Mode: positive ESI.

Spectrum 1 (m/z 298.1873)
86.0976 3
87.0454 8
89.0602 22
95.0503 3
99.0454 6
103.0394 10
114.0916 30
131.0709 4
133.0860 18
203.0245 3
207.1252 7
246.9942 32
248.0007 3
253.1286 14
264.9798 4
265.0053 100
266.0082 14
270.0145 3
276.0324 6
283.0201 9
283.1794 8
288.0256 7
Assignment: Tentative composition C12H28NO7+. This scan alone may not settle the call. Much of the strong signal is not assigned to this ion. It comes off at 65 s.

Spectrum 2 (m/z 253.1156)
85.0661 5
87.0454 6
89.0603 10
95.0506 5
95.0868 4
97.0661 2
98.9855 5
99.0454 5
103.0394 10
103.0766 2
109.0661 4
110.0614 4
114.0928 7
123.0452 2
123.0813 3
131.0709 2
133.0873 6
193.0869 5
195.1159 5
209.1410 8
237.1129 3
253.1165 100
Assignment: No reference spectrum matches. No formula scored well. Low-mass fragments fit 131.0709 C6H11O3+, 103.0394 C4H7O3+, 89.0603 C4H9O2+. Often a marker: 89.0603 (polyethylene glycol unit); isomers are possible. It comes off at 72 s.

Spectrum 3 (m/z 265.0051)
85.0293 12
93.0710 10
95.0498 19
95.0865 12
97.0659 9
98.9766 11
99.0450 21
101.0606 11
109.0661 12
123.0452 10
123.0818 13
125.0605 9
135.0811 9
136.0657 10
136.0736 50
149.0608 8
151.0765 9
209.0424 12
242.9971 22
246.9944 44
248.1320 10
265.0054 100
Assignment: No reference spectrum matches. No formula scored well. Neutral losses: H2O to 246.9944. It comes off at 65 s.

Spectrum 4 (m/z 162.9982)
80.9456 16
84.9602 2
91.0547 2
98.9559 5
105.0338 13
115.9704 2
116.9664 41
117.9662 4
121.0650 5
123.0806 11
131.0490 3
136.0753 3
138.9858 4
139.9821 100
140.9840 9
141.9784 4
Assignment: Likely inorganic or metal-containing ion. It comes off at 71 s.

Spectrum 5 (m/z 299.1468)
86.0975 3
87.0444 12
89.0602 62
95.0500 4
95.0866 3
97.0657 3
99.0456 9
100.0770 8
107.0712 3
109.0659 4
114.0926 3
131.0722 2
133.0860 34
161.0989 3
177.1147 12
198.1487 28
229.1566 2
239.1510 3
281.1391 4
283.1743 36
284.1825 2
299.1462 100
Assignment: Ion C13H24NaO6+, likely [M+Na]+ of C13H24O6; structure open. This scan alone may not settle the call. It comes off at 74 s.

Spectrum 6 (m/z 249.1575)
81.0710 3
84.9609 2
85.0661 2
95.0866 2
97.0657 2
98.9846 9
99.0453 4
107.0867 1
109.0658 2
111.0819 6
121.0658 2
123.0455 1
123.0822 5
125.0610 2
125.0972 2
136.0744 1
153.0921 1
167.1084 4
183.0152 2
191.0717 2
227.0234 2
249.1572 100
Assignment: Ion formula C12H22N2NaO2+; adduct and structure open. This scan alone may not settle the call. It comes off at 75 s.

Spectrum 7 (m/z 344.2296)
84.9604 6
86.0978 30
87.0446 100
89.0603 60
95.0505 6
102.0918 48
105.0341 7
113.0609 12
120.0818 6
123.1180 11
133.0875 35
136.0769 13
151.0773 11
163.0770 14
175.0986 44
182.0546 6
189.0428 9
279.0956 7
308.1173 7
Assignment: Ion formula C14H34NO8+; adduct and structure open. This scan alone may not settle the call. It comes off at 74 s.

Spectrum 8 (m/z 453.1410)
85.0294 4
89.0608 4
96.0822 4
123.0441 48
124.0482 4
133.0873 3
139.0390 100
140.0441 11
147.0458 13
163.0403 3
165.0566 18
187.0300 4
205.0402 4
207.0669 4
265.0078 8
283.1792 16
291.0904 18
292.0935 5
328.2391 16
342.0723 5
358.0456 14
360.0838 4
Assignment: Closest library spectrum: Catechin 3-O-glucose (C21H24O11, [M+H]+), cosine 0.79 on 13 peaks; too weak to name it. No formula scored well. Neutral losses: C6H10O5 to 291.0904. It comes off at 67 s.

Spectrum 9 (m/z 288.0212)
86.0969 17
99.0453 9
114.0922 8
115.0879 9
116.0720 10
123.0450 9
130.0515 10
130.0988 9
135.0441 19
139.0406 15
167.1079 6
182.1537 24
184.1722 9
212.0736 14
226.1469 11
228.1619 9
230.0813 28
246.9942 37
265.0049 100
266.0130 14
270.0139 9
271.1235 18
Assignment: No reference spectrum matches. No formula scored well. Low-mass fragments fit 86.0969 C5H12N+. Often a marker: 86.0969 (leucine or isoleucine immonium); isomers are possible. It comes off at 70 s.

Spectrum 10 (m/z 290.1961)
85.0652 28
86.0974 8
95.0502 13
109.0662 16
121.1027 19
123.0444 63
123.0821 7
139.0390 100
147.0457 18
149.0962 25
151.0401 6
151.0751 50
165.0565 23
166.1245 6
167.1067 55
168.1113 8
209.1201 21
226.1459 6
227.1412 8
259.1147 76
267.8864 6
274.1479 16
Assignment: Tentative composition C14H28NO5+. This scan alone may not settle the call. It comes off at 72 s.

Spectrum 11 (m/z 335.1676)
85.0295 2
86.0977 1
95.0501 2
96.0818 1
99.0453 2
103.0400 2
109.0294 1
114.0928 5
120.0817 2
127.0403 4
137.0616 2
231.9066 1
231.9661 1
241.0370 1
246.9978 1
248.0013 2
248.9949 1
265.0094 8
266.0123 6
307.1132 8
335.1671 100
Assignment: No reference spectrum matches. No formula scored well. Low-mass fragments fit 120.0817 C8H10N+, 103.0400 C4H7O3+, 95.0501 C6H7O+. Often a marker: 120.0817 (phenylalanine immonium); isomers are possible. It comes off at 67 s.

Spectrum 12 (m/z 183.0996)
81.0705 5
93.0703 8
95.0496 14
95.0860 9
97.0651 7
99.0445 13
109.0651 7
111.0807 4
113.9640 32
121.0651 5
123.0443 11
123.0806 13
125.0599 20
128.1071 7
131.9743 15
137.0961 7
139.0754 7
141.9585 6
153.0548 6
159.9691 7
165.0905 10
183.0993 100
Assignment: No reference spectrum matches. No formula scored well. Neutral losses: H2O to 165.0905. Low-mass fragments fit 125.0599 C7H9O2+, 123.0443 C7H7O2+, 109.0651 C7H9O+. It comes off at 65 s.

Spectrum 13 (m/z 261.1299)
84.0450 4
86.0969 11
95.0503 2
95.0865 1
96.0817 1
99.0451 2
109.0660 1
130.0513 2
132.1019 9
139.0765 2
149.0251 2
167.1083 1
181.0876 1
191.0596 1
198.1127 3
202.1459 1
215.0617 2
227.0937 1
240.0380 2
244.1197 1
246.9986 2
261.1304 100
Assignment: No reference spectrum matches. No formula scored well. Low-mass fragments fit 95.0865 C7H11+. It comes off at 68 s.

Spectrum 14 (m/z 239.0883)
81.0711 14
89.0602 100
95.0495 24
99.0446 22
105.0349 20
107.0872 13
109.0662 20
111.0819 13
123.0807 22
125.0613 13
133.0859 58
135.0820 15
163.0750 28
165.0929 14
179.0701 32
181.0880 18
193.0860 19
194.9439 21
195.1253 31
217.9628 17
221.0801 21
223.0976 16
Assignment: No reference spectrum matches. No formula scored well. Low-mass fragments fit 99.0446 C5H7O2+, 95.0495 C6H7O+, 89.0602 C4H9O2+. Often a marker: 89.0602 (polyethylene glycol unit); isomers are possible. It comes off at 75 s.

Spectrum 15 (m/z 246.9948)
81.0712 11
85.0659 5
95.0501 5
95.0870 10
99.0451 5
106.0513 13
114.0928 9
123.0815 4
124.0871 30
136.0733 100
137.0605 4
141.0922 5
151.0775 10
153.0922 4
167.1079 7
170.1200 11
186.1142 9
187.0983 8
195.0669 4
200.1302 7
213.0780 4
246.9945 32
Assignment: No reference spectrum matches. No formula scored well. It comes off at 64 s.

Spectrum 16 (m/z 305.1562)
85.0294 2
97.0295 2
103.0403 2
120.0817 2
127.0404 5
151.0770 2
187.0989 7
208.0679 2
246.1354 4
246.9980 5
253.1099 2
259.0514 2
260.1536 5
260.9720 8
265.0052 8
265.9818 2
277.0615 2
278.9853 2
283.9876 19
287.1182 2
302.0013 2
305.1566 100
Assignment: Tentative composition C12H26NaO7+. This ion alone may not settle the call. It comes off at 66 s.

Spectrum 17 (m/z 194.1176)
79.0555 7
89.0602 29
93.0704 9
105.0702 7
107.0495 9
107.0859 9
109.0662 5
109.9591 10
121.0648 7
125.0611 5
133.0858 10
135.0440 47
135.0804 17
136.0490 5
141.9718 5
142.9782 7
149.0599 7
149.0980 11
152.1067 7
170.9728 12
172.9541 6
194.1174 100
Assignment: Peaks explained: 135.0440 C8H7O2+, 107.0495 C7H7O+. Ion C11H16NO2+, likely [M+H]+ of C11H15NO2; structure open. It comes off at 73 s.

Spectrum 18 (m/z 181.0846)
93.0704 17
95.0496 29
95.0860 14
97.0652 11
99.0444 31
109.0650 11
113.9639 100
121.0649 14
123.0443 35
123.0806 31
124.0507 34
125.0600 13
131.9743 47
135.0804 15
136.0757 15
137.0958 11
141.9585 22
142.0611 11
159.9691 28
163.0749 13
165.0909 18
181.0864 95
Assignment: Fragments: 123.0443 C7H7O2+, 99.0444 C5H7O2+, 95.0496 C6H7O+, 93.0704 C7H9+. Ion C10H13O3+, likely [M+H]+ of C10H12O3; structure open. It comes off at 70 s.

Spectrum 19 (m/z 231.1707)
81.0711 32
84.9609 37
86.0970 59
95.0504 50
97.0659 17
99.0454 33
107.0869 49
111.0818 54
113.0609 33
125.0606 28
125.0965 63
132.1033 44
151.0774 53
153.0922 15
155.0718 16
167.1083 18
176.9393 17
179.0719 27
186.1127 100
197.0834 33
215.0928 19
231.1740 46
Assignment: Ion formula C11H23N2O3+; adduct and structure open. This scan alone may not settle the call. It comes off at 73 s.

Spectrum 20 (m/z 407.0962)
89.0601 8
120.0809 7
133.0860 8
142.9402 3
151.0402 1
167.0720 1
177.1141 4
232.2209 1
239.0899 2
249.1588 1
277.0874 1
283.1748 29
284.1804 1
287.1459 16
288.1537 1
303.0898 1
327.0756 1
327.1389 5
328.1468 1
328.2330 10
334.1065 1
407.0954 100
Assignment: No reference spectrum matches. No formula scored well. Neutral losses: SO3 to 327.1389. Low-mass fragments fit 120.0809 C8H10N+, 89.0601 C4H9O2+. Often a marker: 120.0809 (phenylalanine immonium), 89.0601 (polyethylene glycol unit); isomers are possible. It comes off at 74 s.

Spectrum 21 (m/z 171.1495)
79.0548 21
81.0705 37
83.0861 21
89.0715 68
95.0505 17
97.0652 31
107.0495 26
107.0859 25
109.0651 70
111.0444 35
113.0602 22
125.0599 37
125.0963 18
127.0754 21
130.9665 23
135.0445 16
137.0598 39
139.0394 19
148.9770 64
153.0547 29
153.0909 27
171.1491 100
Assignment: Tentative composition C9H19N2O+. This scan alone may not settle the call. Much of the strong signal is not assigned to this ion. It comes off at 67 s.

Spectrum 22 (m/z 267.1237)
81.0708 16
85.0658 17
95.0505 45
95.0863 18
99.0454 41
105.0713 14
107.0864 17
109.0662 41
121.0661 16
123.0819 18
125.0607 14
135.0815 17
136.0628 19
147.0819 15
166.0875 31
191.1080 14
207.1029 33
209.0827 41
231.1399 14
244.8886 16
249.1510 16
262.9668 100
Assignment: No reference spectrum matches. No formula scored well. Neutral losses: C2H4O2 to 207.1029, C6H10O4 to 121.0661, C6H10O5 to 105.0713. Low-mass fragments fit 107.0864 C8H11+, 95.0863 C7H11+, 81.0708 C6H9+. It comes off at 69 s.

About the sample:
Listed for the study as a whole: Homo sapiens, environmental samples
MS platform: Orbitrap (Q-Exactive)
Study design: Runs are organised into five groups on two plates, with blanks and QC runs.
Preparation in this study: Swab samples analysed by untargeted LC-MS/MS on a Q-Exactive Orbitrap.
Sample: material: swab
MassIVE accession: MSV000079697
